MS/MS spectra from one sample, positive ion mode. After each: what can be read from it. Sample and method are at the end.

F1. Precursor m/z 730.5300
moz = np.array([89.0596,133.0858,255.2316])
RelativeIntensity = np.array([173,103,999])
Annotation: Fragment formulas: 255.2316 C16H31O2+, 133.0858 C6H13O3+, 89.0596 C4H9O2+. [M+NH4]+ of C36H72O13; probably CCCCCCCCCCCCCC(=O)OCCOCCOCCOCCOCCOCCOCCOCCOCCOCCOCCO or a near isomer. Likely class: Fatty Acyls. Elutes at 442 s.
Chance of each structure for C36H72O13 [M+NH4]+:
- CCCCCCCCCCCCCC(=O)OCCOCCOCCOCCOCCOCCOCCOCCOCCOCCOCCO, p=0.74
- none of these, p=0.26

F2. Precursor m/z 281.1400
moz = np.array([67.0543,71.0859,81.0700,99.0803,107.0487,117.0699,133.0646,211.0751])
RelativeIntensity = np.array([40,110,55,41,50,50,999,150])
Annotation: Low-mass fragments fit 107.0487 C7H7O+, 81.0700 C6H9+, 71.0859 C5H11+. Elutes at 367 s.

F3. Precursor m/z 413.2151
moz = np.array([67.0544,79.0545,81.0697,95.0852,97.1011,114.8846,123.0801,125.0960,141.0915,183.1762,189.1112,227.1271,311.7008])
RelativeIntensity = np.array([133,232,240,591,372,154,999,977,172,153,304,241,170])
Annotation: Best ion formula, uncertain: C21H33O8+. This scan alone may not settle the call. Elutes at 327 s.

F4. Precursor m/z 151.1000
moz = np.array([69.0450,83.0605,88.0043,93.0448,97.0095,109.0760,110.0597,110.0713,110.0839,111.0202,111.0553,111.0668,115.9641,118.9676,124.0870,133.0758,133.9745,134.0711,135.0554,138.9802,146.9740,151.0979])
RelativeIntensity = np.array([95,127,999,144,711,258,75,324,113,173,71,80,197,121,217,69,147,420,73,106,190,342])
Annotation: Fragment formulas: 134.0711 C7H8N3+, 110.0713 C5H8N3+. Best ion formula, uncertain: C7H11N4+. Elutes at 711 s.

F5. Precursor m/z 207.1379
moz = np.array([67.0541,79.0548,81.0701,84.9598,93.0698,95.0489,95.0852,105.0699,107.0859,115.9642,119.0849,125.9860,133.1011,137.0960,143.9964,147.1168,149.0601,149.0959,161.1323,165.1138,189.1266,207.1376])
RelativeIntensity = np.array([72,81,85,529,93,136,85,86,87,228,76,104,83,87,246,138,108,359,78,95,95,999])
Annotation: Losses from the precursor: H2O to 189.1266, CH2O2 to 161.1323, C2H4O2 to 147.1168. Assigned ions: 189.1266 C13H17O+, 149.0959 C10H13O+, 149.0601 C9H9O2+, 147.1168 C11H15+, 95.0489 C6H7O+, 93.0698 C7H9+. The ion is C13H19O2+. Elutes at 339 s.
Chance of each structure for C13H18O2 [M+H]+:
- 4-Oxo-b-ionone, CC(=O)C=CC1=C(C)C(=O)CCC1(C)C, p=0.19
- none of these, p=0.81

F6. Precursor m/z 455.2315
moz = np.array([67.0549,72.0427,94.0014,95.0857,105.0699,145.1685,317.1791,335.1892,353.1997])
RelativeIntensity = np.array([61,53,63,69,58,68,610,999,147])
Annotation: Low-mass fragments fit 105.0699 C8H9+, 95.0857 C7H11+. Ranked ion formulas (unconfirmed): C21H35N4O5S+ (score 0.19, explains 79%). Elutes at 357 s.

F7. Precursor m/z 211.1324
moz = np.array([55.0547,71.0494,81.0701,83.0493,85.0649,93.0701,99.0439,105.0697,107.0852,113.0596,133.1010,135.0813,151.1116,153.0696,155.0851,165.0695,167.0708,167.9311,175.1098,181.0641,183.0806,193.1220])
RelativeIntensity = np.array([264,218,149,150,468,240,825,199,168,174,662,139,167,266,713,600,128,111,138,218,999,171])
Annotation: Losses from the precursor: H2O to 193.1220, C2H4O2 to 151.1116. Main product ions: 133.1010 C10H13+, 99.0439 C5H7O2+, 85.0649 C5H9O+, 55.0547 C4H7+. The ion is C12H19O3+. Elutes at 294 s.

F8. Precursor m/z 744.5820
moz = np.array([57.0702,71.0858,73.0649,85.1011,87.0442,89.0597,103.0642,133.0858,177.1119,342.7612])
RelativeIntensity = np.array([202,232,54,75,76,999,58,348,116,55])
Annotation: [M+NH4]+ of C38H78O12; a weak lead is CCCCCCCCCCCCCCCCOCCOCCOCCOCCOCCOCCOCCOCCOCCOCCOCCO or something close to it. Likely class: Organooxygen compounds. Elutes at 506 s.
Chance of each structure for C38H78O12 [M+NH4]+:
- CCCCCCCCCCCCCCCCOCCOCCOCCOCCOCCOCCOCCOCCOCCOCCOCCO, p=0.64
- none of these, p=0.36

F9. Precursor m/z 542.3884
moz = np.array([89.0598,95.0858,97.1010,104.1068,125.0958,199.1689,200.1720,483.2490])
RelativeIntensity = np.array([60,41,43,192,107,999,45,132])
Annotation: Fragments: 199.1689 C12H23O2+, 125.0958 C8H13O+, 89.0598 C4H9O2+. Tentatively CCCCCCCCCC(=O)OCCOCCOCCOCCOCCOCCOCCOCCO (C26H52O10, [M+NH4]+). Likely class: Fatty Acyls. Elutes at 360 s.
Chance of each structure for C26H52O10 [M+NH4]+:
- CCCCCCCCCC(=O)OCCOCCOCCOCCOCCOCCOCCOCCO, p=0.69
- none of these, p=0.31

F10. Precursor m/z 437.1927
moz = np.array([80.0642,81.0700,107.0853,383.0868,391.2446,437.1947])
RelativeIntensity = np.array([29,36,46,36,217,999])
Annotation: Low-mass fragments fit 107.0853 C8H11+, 81.0700 C6H9+. Elutes at 353 s.

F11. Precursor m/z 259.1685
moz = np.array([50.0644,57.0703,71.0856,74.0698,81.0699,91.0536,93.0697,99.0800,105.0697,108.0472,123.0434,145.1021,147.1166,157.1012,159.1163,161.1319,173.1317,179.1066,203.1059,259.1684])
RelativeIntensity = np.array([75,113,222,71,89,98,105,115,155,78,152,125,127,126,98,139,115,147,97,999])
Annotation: Losses from the precursor: C4H8 to 203.1059. Assigned ions: 179.1066 C11H15O2+, 123.0434 C7H7O2+, 105.0697 C8H9+, 71.0856 C5H11+. Best ion formula, uncertain: C17H23O2+. Elutes at 340 s.

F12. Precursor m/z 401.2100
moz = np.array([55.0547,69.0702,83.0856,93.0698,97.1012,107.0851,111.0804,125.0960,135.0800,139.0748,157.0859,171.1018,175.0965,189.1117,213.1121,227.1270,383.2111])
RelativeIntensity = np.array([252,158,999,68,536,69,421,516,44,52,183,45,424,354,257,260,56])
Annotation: Low-mass fragments fit 157.0859 C8H13O3+, 125.0960 C8H13O+, 111.0804 C7H11O+, 97.1012 C7H13+, 83.0856 C6H11+. Elutes at 323 s.

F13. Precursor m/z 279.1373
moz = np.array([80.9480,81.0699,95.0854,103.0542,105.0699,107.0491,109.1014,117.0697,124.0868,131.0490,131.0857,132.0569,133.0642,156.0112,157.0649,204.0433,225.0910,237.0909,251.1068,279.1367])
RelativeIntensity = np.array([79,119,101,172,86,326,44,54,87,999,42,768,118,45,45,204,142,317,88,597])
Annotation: Losses from the precursor: C3H6 to 237.0909. Main product ions: 237.0909 C16H13O2+, 225.0910 C15H13O2+, 131.0490 C9H7O+, 107.0491 C7H7O+, 103.0542 C8H7+, 81.0699 C6H9+. Best ion formula, uncertain: C19H19O2+. Elutes at 295 s.

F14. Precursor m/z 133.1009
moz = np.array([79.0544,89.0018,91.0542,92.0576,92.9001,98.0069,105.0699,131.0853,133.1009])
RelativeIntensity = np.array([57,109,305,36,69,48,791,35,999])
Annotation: Losses from the precursor: C2H4 to 105.0699, C3H6 to 91.0542. The ion is C10H13+. This scan alone may not settle the call. Elutes at 326 s.

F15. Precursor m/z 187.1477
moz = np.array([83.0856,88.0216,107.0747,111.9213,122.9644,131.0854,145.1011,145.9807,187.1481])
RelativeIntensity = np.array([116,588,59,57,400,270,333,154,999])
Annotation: Losses from the precursor: C3H6 to 145.1011, C4H8 to 131.0854. Best ion formula, uncertain: C14H19+. This spectrum alone may not be enough to confirm it. Elutes at 521 s.

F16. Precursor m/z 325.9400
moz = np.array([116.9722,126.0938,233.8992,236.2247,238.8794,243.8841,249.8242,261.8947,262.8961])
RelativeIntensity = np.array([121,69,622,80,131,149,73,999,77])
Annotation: Likely inorganic or metal-containing ion. Elutes at 700 s.

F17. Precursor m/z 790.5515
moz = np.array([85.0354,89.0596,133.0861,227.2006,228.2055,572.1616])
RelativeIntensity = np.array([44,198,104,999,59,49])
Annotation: Fragment formulas: 227.2006 C14H27O2+, 133.0861 C6H13O3+, 89.0596 C4H9O2+. [M+NH4]+ of C38H76O15; probably CCCCCCCCCCCC(=O)OCCOCCOCCOCCOCCOCCOCCOCCOCCOCCOCCOCCOCCO or a near isomer. Likely class: Fatty Acyls. Elutes at 399 s.
Chance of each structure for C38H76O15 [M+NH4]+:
- CCCCCCCCCCCC(=O)OCCOCCOCCOCCOCCOCCOCCOCCOCCOCCOCCOCCOCCO, p=0.72
- none of these, p=0.28

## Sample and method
Sample origin: Homo sapiens
Instrument: Q Exactive
Preparation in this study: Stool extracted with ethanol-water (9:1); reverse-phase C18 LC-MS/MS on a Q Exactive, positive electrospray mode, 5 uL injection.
This injection: time: visit 1; method: C18 reverse phase, positive mode, Q Exactive; extract: ethanol-water (9:1); treatment: sleep restriction/sleep loss; material: stool
Study: ONR Primary - Stool
